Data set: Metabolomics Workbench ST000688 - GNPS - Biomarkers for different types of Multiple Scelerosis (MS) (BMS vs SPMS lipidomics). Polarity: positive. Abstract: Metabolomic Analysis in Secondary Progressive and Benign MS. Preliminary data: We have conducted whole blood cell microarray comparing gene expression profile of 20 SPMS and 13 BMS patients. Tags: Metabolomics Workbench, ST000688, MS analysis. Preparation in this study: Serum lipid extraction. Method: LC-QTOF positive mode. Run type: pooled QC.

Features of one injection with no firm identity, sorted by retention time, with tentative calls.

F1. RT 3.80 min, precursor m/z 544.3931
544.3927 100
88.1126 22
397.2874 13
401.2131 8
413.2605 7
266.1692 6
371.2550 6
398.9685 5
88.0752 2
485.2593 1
Low-mass fragments fit 88.1126 C5H14N+, 88.0752 C4H10NO+.

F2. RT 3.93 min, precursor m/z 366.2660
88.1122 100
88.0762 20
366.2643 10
Best ion formula, uncertain: C21H36NO4+. A better scan would help confirm this. Confidence 0.64.
Peak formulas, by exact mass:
- 88.0762 C4H10NO+
- 88.1122 C5H14N+
- 366.2643 C21H36NO4+ precursor

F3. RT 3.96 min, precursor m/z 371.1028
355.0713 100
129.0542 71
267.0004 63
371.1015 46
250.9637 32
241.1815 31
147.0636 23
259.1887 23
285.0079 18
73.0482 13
Reads as siloxane background ion. Confidence 0.95.

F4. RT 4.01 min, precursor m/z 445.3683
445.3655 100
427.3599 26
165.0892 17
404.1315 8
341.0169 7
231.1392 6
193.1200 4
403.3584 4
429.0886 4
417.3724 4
Ion formula C29H49O3+; adduct and structure open.

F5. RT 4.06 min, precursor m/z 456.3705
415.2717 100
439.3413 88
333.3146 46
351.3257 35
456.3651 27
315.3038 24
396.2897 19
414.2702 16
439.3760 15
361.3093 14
Ion C26H50NO5+, likely [M+NH4]+ of C26H46O5; structure open. Confidence 0.86.
Possible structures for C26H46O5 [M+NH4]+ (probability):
- CCCCCCCCCCCCCCCCCC=C1CC(CO)(COC(C)=O)OC1=O, p=23%
- something else, p=77%
Peak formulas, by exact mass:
- 315.3038 C23H39+
- 333.3146 C23H41O+
- 351.3257 C23H43O2+
- 361.3093 C24H41O2+ (loss of C2H9NO3)
- 396.2897 C23H40O5+•
- 439.3413 C26H47O5+ (loss of NH3)
- 456.3651 C26H50NO5+ precursor

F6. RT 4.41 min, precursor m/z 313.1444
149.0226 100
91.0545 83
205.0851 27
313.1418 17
Likely Benzyl butyl phthalate, CCCCOC(=O)c1ccccc1C(=O)OCc1ccccc1 or a close isomer (C19H20O4, [M+H]+). Class: Benzene and substituted derivatives. Confidence 0.81.
Possible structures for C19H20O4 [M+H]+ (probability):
- Benzyl butyl phthalate, CCCCOC(=O)c1ccccc1C(=O)OCc1ccccc1, p=45%
- something else, p=55%
Peak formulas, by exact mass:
- 91.0545 C7H7+
- 149.0226 C8H5O3+
- 205.0851 C12H13O3+
- 313.1418 C19H21O4+ precursor

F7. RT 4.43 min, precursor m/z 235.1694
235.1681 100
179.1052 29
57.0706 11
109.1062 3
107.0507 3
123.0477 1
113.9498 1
[M+H]+ of C15H22O2; a weak lead is 3,5-Ditert-butyl-4-hydroxybenzaldehyde, CC(C)(C)c1cc(C=O)cc(C(C)(C)C)c1O or something close to it. Confidence 0.58.
Possible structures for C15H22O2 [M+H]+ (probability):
- 3,5-Ditert-butyl-4-hydroxybenzaldehyde, CC(C)(C)c1cc(C=O)cc(C(C)(C)C)c1O, p=44%
- 3,5-Di-tert-butylsalicylaldehyde, CC(C)(C)c1cc(C=O)c(O)c(C(C)(C)C)c1, p=6%
- something else, p=50%
Peak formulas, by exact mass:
- 57.0706 C4H9+
- 179.1052 C11H15O2+ (loss of C4H8)
- 235.1681 C15H23O2+ precursor

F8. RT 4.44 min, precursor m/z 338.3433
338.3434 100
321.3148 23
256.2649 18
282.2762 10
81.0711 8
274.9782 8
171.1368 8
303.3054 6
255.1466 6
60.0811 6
Best ion formula, uncertain: C22H44NO+.
